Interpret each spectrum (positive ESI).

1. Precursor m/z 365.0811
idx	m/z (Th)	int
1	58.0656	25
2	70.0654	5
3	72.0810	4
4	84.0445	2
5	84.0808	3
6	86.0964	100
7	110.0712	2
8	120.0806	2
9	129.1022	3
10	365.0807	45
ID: Ranked ion formulas (unconfirmed): C18H19Cl2N2O2+, score 0.53; C12H17N2O11+, score 0.15. Top candidate: [M+H]+ of C18H18Cl2N2O2. Assuming C18H19Cl2N2O2+: assigned ions: 86.0964 C5H12N+, 70.0654 C4H8N+, 58.0656 C3H8N+. RT = 2.4 min

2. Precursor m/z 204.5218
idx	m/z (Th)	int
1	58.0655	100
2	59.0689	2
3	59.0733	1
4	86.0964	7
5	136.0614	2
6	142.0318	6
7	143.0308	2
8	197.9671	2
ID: Unknown. RT = 2.5 min

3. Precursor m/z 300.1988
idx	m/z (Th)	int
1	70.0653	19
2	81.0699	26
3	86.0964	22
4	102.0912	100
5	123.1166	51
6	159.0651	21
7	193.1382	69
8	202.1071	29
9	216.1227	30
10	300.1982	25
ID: By mass alone: 123.1166 C9H15+, 102.0912 C5H12NO+, 86.0964 C5H12N+, 81.0699 C6H9+, 70.0653 C4H8N+. Commonly read as 86.0964 (leucine or isoleucine immonium), 70.0653 (proline immonium), though other structures fit. RT = 2.7 min

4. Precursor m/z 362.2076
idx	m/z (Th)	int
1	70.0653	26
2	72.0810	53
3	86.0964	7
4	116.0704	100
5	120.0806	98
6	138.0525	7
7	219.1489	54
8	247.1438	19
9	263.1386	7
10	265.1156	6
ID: [M+H]+ of C19H27N3O4; a weak lead is Phe-Val-Pro, CC(C)C(NC(=O)C(N)Cc1ccccc1)C(=O)N1CCCC1C(=O)O or something close to it. Likely class: Carboxylic acids and derivatives. RT = 2.8 min.
Peak assignments: 263.1386 = C14H19N2O3+; 247.1438 = C14H19N2O2+; 219.1489 = C13H19N2O+; 120.0806 = C8H10N+; 116.0704 = C5H10NO2+; 86.0964 = C5H12N+; 72.0810 = C4H10N+; 70.0653 = C4H8N+
Ranked candidates for C19H27N3O4 [M+H]+: 9% Phe-Val-Pro, CC(C)C(NC(=O)C(N)Cc1ccccc1)C(=O)N1CCCC1C(=O)O; 7% Val-Phe-Pro, CC(C)C(N)C(=O)NC(Cc1ccccc1)C(=O)N1CCCC1C(=O)O; 84% other

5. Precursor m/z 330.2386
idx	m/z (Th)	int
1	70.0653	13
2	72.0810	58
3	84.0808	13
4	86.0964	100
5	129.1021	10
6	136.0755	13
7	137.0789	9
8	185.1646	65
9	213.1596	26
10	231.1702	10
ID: C16H32N3O4+; most likely C16H31N3O4 as [M+H]+. No structure assigned. RT = 2.4 min.
Peak assignments: 231.1702 = C11H23N2O3+; 213.1596 = C11H21N2O2+; 185.1646 = C10H21N2O+; 136.0755 = C8H10NO+; 129.1021 = C6H13N2O+; 86.0964 = C5H12N+; 84.0808 = C5H10N+; 72.0810 = C4H10N+; 70.0653 = C4H8N+
Ranked candidates for C16H31N3O4 [M+H]+: 11% Leu-Val-Val, CC(C)CC(N)C(=O)NC(C(=O)NC(C(=O)O)C(C)C)C(C)C; 5% Ile-Val-Val, CCC(C)C(N)C(=O)NC(C(=O)NC(C(=O)O)C(C)C)C(C)C; 5% Val-Ile-Val, CCC(C)C(NC(=O)C(N)C(C)C)C(=O)NC(C(=O)O)C(C)C; 3% Val-Leu-Val, CC(C)CC(NC(=O)C(N)C(C)C)C(=O)NC(C(=O)O)C(C)C; 76% other

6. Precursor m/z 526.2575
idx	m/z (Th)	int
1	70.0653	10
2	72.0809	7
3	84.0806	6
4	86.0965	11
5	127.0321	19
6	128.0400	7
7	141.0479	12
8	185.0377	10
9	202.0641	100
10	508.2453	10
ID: Ranked ion formulas (unconfirmed): C25H40N3O7S+, score 0.69. Top candidate: [M+H]+ of C25H39N3O7S. Assuming C25H40N3O7S+: peaks explained: 508.2453 C25H38N3O6S+, 141.0479 C6H9N2S+, 127.0321 C5H7N2S+, 86.0965 C5H12N+, 84.0806 C5H10N+, 72.0809 C4H10N+, 70.0653 C4H8N+. RT = 2.8 min

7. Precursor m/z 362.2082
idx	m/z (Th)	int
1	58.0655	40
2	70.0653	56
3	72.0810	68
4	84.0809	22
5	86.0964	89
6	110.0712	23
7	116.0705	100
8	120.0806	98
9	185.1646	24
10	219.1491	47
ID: C19H28N3O4+; most likely C19H27N3O4 as [M+H]+. No structure assigned. This ion alone may not settle the call. RT = 2.4 min.
Peak assignments: 219.1491 = C13H19N2O+; 185.1646 = C10H21N2O+; 120.0806 = C8H10N+; 116.0705 = C5H10NO2+; 110.0712 = C5H8N3+; 86.0964 = C5H12N+; 84.0809 = C5H10N+; 72.0810 = C4H10N+; 70.0653 = C4H8N+; 58.0655 = C3H8N+

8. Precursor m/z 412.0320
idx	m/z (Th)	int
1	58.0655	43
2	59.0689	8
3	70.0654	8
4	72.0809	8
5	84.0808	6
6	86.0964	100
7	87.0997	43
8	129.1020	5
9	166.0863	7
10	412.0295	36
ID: By mass alone: 166.0863 C9H12NO2+, 129.1020 C6H13N2O+, 86.0964 C5H12N+, 84.0808 C5H10N+, 72.0809 C4H10N+, 70.0654 C4H8N+, 58.0655 C3H8N+. Commonly read as 86.0964 (leucine or isoleucine immonium), though other structures fit. RT = 2.6 min

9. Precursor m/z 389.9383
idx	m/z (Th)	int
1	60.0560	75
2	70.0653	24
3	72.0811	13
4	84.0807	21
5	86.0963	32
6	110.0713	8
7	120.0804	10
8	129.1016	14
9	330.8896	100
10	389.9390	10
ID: By mass alone: 129.1016 C6H13N2O+, 120.0804 C8H10N+, 110.0713 C5H8N3+, 86.0963 C5H12N+, 84.0807 C5H10N+, 72.0811 C4H10N+, 70.0653 C4H8N+. Commonly read as 86.0963 (leucine or isoleucine immonium), 84.0807 (lysine or pipecolate immonium), 70.0653 (proline immonium), though other structures fit. RT = 2.7 min

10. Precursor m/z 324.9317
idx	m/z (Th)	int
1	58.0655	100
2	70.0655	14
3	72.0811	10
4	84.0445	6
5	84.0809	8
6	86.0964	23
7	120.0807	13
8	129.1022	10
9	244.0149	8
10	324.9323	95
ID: By mass alone: 120.0807 C8H10N+, 86.0964 C5H12N+, 84.0809 C5H10N+, 84.0445 C4H6NO+, 72.0811 C4H10N+, 70.0655 C4H8N+, 58.0655 C3H8N+. Commonly read as 86.0964 (leucine or isoleucine immonium), though other structures fit. RT = 2.6 min

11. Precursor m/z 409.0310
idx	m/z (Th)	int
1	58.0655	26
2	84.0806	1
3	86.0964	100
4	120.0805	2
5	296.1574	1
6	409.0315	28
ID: Ranked ion formulas (unconfirmed): C20H13N2O4S2+, score 0.15. By mass alone: 86.0964 C5H12N+, 58.0655 C3H8N+. Commonly read as 86.0964 (leucine or isoleucine immonium), though other structures fit. RT = 2.9 min

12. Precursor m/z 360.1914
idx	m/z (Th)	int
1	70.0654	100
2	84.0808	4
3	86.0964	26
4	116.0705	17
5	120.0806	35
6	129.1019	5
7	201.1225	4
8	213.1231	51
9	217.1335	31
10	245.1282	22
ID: Likely Phe-Pro-Pro, NC(Cc1ccccc1)C(=O)N1CCCC1C(=O)N1CCCC1C(=O)O or a close isomer (C19H25N3O4, [M+H]+). Likely class: Polypeptides. RT = 2.7 min.
Peak assignments: 245.1282 = C14H17N2O2+; 217.1335 = C13H17N2O+; 213.1231 = C10H17N2O3+; 129.1019 = C6H13N2O+; 120.0806 = C8H10N+; 116.0705 = C5H10NO2+; 86.0964 = C5H12N+; 84.0808 = C5H10N+; 70.0654 = C4H8N+
Ranked candidates for C19H25N3O4 [M+H]+: 71% Phe-Pro-Pro, NC(Cc1ccccc1)C(=O)N1CCCC1C(=O)N1CCCC1C(=O)O; 29% other

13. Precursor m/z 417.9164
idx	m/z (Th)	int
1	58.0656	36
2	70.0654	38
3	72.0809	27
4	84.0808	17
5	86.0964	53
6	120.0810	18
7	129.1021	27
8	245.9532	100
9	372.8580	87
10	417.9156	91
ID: Losses from the precursor: C2H7N to 372.8580. By mass alone: 129.1021 C6H13N2O+, 120.0810 C8H10N+, 86.0964 C5H12N+, 84.0808 C5H10N+, 72.0809 C4H10N+, 70.0654 C4H8N+, 58.0656 C3H8N+. Commonly read as 120.0810 (phenylalanine immonium), 86.0964 (leucine or isoleucine immonium), 84.0808 (lysine or pipecolate immonium), though other structures fit. RT = 2.9 min

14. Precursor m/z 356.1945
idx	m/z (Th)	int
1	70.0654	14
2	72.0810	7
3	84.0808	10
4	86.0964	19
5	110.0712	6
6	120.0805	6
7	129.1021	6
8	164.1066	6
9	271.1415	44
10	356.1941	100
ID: C18H27N3NaO3+; most likely C18H27N3O3 as [M+Na]+. No structure assigned. This ion alone may not settle the call. RT = 2.9 min.
Peak assignments: 356.1941 = C18H27N3NaO3+ (precursor); 271.1415 = C14H20N2NaO2+; 164.1066 = C10H14NO+; 129.1021 = C6H13N2O+; 120.0805 = C8H10N+; 110.0712 = C5H8N3+; 86.0964 = C5H12N+; 84.0808 = C5H10N+; 72.0810 = C4H10N+; 70.0654 = C4H8N+

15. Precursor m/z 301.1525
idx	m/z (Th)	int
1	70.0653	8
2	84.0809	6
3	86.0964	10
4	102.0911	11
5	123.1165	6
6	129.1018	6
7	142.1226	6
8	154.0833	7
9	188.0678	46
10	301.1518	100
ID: C15H22N2NaO3+; most likely C15H22N2O3 as [M+Na]+. No structure assigned. Likely class: Carboxylic acids and derivatives. RT = 2.7 min.
Peak assignments: 301.1518 = C15H22N2NaO3+ (precursor); 188.0678 = C9H11NNaO2+; 154.0833 = C6H13NNaO2+; 142.1226 = C8H16NO+; 129.1018 = C6H13N2O+; 123.1165 = C9H15+; 102.0911 = C5H12NO+; 86.0964 = C5H12N+; 84.0809 = C5H10N+; 70.0653 = C4H8N+

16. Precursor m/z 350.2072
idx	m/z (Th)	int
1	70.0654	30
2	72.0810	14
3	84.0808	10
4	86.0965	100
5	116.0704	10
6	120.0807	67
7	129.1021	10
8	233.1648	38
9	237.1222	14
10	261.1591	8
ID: [M+H]+ of C18H27N3O4; a weak lead is Phe-Ile-Ala, CCC(C)C(NC(=O)C(N)Cc1ccccc1)C(=O)NC(C)C(=O)O or something close to it. Likely class: Polypeptides. RT = 2.4 min.
Peak assignments: 261.1591 = C15H21N2O2+; 237.1222 = C12H17N2O3+; 233.1648 = C14H21N2O+; 129.1021 = C6H13N2O+; 120.0807 = C8H10N+; 116.0704 = C5H10NO2+; 86.0965 = C5H12N+; 84.0808 = C5H10N+; 72.0810 = C4H10N+; 70.0654 = C4H8N+
Ranked candidates for C18H27N3O4 [M+H]+: 6% Phe-Ile-Ala, CCC(C)C(NC(=O)C(N)Cc1ccccc1)C(=O)NC(C)C(=O)O; 6% Leu-Phe-Ala, CC(C)CC(N)C(=O)NC(Cc1ccccc1)C(=O)NC(C)C(=O)O; 4% Ile-Phe-Ala, CCC(C)C(N)C(=O)NC(Cc1ccccc1)C(=O)NC(C)C(=O)O; 3% Phe-Ala-Ile, CCC(C)C(NC(=O)C(C)NC(=O)C(N)Cc1ccccc1)C(=O)O; 81% other

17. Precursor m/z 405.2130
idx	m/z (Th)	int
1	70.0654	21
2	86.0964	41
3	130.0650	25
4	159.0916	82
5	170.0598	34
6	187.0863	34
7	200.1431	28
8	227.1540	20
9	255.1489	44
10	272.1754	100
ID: [M+H]+ of C20H28N4O5; a weak lead is CCC(C)C(NC(=O)C(N)Cc1c[nH]c2ccccc12)C(=O)NC(CO)C(=O)O or something close to it. Likely class: Polypeptides. RT = 2.4 min.
Peak assignments: 272.1754 = C16H22N3O+; 255.1489 = C16H19N2O+; 227.1540 = C15H19N2+; 200.1431 = C14H18N+; 187.0863 = C11H11N2O+; 170.0598 = C11H8NO+; 159.0916 = C10H11N2+; 130.0650 = C9H8N+; 86.0964 = C5H12N+; 70.0654 = C4H8N+
Ranked candidates for C20H28N4O5 [M+H]+: 15% CCC(C)C(NC(=O)C(N)Cc1c[nH]c2ccccc12)C(=O)NC(CO)C(=O)O; 5% CC(C)CC(NC(=O)C(N)Cc1c[nH]c2ccccc12)C(=O)NC(CO)C(=O)O; 80% other

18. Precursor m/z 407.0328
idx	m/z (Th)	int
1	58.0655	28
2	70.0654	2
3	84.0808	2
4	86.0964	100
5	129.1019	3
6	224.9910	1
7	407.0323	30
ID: C15H25Br2N2O+; most likely C15H24Br2N2O as [M+H]+. No structure assigned. RT = 2.5 min.
Peak assignments: 407.0323 = C15H25Br2N2O+ (precursor); 86.0964 = C5H12N+; 58.0655 = C3H8N+
Ranked candidates for C15H24Br2N2O [M+H]+: 46% Aplysamine-1, CN(C)CCCOc1c(Br)cc(CCN(C)C)cc1Br; 54% other

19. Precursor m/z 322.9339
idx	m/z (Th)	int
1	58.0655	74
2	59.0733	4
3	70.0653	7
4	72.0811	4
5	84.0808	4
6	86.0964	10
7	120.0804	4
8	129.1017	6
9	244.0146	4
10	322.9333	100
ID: Ranked ion formulas (unconfirmed): C10H10BrCl2N2O+, score 0.15. By mass alone: 120.0804 C8H10N+, 86.0964 C5H12N+, 84.0808 C5H10N+, 72.0811 C4H10N+, 70.0653 C4H8N+, 58.0655 C3H8N+. RT = 2.5 min

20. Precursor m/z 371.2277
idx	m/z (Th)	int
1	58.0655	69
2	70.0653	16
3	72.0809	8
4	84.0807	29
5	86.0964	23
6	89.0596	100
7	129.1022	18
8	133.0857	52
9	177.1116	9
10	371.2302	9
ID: Ranked ion formulas (unconfirmed): C17H31N4O5+, score 0.58. Top candidate: [M+H]+ of C17H30N4O5. Assuming C17H31N4O5+: assigned ions: 129.1022 C6H13N2O+, 86.0964 C5H12N+, 84.0807 C5H10N+, 72.0809 C4H10N+, 70.0653 C4H8N+, 58.0655 C3H8N+. RT = 2.5 min

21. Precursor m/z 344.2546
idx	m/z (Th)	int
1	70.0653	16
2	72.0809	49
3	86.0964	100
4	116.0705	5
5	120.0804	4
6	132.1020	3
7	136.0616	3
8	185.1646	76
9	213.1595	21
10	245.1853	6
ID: [M+H]+ of C17H33N3O4; a weak lead is Val-Leu-Ile, CCC(C)C(NC(=O)C(CC(C)C)NC(=O)C(N)C(C)C)C(=O)O or something close to it. Likely class: Polypeptides. RT = 2.8 min.
Peak assignments: 245.1853 = C12H25N2O3+; 213.1595 = C11H21N2O2+; 185.1646 = C10H21N2O+; 116.0705 = C5H10NO2+; 86.0964 = C5H12N+; 72.0809 = C4H10N+; 70.0653 = C4H8N+
Ranked candidates for C17H33N3O4 [M+H]+: 6% Val-Ile-Ile, CCC(C)C(NC(=O)C(NC(=O)C(N)C(C)C)C(C)CC)C(=O)O; 4% Val-Ile-Leu, CCC(C)C(NC(=O)C(N)C(C)C)C(=O)NC(CC(C)C)C(=O)O; 3% Val-Leu-Ile, CCC(C)C(NC(=O)C(CC(C)C)NC(=O)C(N)C(C)C)C(=O)O; 87% other

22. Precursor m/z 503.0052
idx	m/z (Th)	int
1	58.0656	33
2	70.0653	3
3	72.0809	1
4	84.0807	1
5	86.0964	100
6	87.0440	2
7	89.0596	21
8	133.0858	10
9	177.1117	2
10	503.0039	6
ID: Ranked ion formulas (unconfirmed): C19H17BrN2NaO8+, score 0.35; C17H15N2O12S2+, score 0.25. By mass alone: 133.0858 C6H13O3+, 89.0596 C4H9O2+, 86.0964 C5H12N+, 58.0656 C3H8N+. Commonly read as 89.0596 (polyethylene glycol unit), 86.0964 (leucine or isoleucine immonium), though other structures fit. RT = 2.9 min

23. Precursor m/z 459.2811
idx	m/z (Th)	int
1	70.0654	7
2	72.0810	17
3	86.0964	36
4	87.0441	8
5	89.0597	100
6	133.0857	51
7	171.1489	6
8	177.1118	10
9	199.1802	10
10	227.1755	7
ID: Ranked ion formulas (unconfirmed): C21H39N4O7+, score 0.23. By mass alone: 171.1489 C9H19N2O+, 133.0857 C6H13O3+, 89.0597 C4H9O2+, 87.0441 C4H7O2+, 86.0964 C5H12N+, 72.0810 C4H10N+, 70.0654 C4H8N+. Commonly read as 133.0857 (polyethylene glycol unit), 89.0597 (polyethylene glycol unit), 86.0964 (leucine or isoleucine immonium), though other structures fit. RT = 2.8 min

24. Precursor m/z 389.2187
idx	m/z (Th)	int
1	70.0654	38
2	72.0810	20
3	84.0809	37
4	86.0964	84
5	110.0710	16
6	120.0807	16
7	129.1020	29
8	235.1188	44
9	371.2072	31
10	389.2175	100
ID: Tentative composition C20H29N4O4+. This ion alone may not settle the call. RT = 2.7 min.
Peak assignments: 389.2175 = C20H29N4O4+ (precursor); 371.2072 = C20H27N4O3+; 235.1188 = C11H15N4O2+; 129.1020 = C6H13N2O+; 120.0807 = C8H10N+; 110.0710 = C5H8N3+; 86.0964 = C5H12N+; 84.0809 = C5H10N+; 72.0810 = C4H10N+; 70.0654 = C4H8N+

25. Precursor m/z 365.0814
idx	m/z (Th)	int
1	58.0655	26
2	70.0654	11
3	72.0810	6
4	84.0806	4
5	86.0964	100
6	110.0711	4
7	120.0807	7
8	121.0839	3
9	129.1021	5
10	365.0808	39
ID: Ranked ion formulas (unconfirmed): C12H17N2O11+, score 0.10. By mass alone: 120.0807 C8H10N+, 86.0964 C5H12N+, 72.0810 C4H10N+, 70.0654 C4H8N+, 58.0655 C3H8N+. Commonly read as 86.0964 (leucine or isoleucine immonium), though other structures fit. RT = 2.9 min

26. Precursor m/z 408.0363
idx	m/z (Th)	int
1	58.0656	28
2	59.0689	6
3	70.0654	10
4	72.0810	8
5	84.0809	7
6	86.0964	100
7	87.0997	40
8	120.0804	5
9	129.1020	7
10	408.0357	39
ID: C15H25Br2N2O+; most likely C15H24Br2N2O as [M+H]+. No structure assigned. The selected precursor is its M+1 isotope peak. RT = 2.6 min

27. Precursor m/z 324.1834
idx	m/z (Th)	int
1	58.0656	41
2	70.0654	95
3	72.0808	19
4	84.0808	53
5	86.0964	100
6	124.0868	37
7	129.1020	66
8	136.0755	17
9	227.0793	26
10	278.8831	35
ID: Ranked ion formulas (unconfirmed): C17H27ClN3O+, score 0.37. By mass alone: 136.0755 C8H10NO+, 129.1020 C6H13N2O+, 124.0868 C6H10N3+, 86.0964 C5H12N+, 84.0808 C5H10N+, 72.0808 C4H10N+, 70.0654 C4H8N+, 58.0656 C3H8N+. Commonly read as 136.0755 (tyrosine immonium), 86.0964 (leucine or isoleucine immonium), 84.0808 (lysine or pipecolate immonium), though other structures fit. RT = 2.5 min

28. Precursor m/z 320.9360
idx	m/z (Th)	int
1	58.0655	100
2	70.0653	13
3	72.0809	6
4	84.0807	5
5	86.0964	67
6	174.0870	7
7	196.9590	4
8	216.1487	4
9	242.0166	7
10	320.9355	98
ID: By mass alone: 86.0964 C5H12N+, 72.0809 C4H10N+, 70.0653 C4H8N+, 58.0655 C3H8N+. Commonly read as 86.0964 (leucine or isoleucine immonium), though other structures fit. RT = 2.5 min

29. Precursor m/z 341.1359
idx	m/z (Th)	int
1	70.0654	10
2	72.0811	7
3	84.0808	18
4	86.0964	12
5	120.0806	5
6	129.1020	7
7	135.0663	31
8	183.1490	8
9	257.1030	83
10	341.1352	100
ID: Tentative composition C16H17N6O3+. RT = 2.6 min.
Peak assignments: 341.1352 = C16H17N6O3+ (precursor); 257.1030 = C13H13N4O2+; 135.0663 = C6H7N4+; 120.0806 = C8H10N+; 84.0808 = C5H10N+; 72.0811 = C4H10N+; 70.0654 = C4H8N+
Ranked candidates for C16H16N6O3 [M+H]+: 13% clathridimine, CN1C(=N)NC(=Nc2nc(Cc3ccc4c(c3)OCO4)cn2C)C1=O; 5% Cc1noc(CNc2ncc(Cc3ccc4c(c3)OCO4)c(N)n2)n1 (in silico); 82% other

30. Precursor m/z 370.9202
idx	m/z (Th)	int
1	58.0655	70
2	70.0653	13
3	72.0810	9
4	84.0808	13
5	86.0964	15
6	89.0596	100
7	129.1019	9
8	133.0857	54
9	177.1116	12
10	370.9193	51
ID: By mass alone: 133.0857 C6H13O3+, 129.1019 C6H13N2O+, 89.0596 C4H9O2+, 86.0964 C5H12N+, 84.0808 C5H10N+, 72.0810 C4H10N+, 70.0653 C4H8N+, 58.0655 C3H8N+. Commonly read as 133.0857 (polyethylene glycol unit), 89.0596 (polyethylene glycol unit), 86.0964 (leucine or isoleucine immonium), though other structures fit. RT = 2.5 min

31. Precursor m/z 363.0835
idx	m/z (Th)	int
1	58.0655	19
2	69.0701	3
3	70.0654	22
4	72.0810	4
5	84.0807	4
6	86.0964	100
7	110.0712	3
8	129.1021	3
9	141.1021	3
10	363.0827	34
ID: By mass alone: 86.0964 C5H12N+, 70.0654 C4H8N+, 58.0655 C3H8N+. Commonly read as 86.0964 (leucine or isoleucine immonium), 70.0654 (proline immonium), though other structures fit. RT = 2.5 min

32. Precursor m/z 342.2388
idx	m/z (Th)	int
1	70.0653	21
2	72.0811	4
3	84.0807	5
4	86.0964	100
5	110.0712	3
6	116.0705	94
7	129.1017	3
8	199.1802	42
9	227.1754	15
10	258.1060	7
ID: [M+H]+ of C17H31N3O4; a weak lead is Ile-Ile-Pro, CCC(C)C(N)C(=O)NC(C(=O)N1CCCC1C(=O)O)C(C)CC or something close to it. Likely class: Carboxylic acids and derivatives. RT = 2.6 min.
Peak assignments: 227.1754 = C12H23N2O2+; 199.1802 = C11H23N2O+; 116.0705 = C5H10NO2+; 86.0964 = C5H12N+; 84.0807 = C5H10N+; 72.0811 = C4H10N+; 70.0653 = C4H8N+
Ranked candidates for C17H31N3O4 [M+H]+: 25% Ile-Ile-Pro, CCC(C)C(N)C(=O)NC(C(=O)N1CCCC1C(=O)O)C(C)CC; 8% Ile-Leu-Pro, CCC(C)C(N)C(=O)NC(CC(C)C)C(=O)N1CCCC1C(=O)O; 5% Leu-Ile-Pro, CCC(C)C(NC(=O)C(N)CC(C)C)C(=O)N1CCCC1C(=O)O; 5% Leu-Leu-Pro, CC(C)CC(N)C(=O)NC(CC(C)C)C(=O)N1CCCC1C(=O)O; 57% other

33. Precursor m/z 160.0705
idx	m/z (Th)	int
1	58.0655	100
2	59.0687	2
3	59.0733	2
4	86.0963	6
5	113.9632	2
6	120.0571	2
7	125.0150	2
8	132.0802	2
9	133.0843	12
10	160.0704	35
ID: By mass alone: 58.0655 C3H8N+. RT = 2.6 min

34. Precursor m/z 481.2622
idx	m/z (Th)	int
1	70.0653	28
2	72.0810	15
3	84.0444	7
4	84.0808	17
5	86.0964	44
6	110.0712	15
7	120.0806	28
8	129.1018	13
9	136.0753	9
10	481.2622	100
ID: By mass alone: 136.0753 C8H10NO+, 129.1018 C6H13N2O+, 120.0806 C8H10N+, 110.0712 C5H8N3+, 86.0964 C5H12N+, 84.0808 C5H10N+, 84.0444 C4H6NO+, 72.0810 C4H10N+, 70.0653 C4H8N+. Commonly read as 136.0753 (tyrosine immonium), 120.0806 (phenylalanine immonium), 110.0712 (histidine immonium), though other structures fit. RT = 2.8 min

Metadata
Source given for the study: environmental samples
Mass spectrometer: Q Exactive
Study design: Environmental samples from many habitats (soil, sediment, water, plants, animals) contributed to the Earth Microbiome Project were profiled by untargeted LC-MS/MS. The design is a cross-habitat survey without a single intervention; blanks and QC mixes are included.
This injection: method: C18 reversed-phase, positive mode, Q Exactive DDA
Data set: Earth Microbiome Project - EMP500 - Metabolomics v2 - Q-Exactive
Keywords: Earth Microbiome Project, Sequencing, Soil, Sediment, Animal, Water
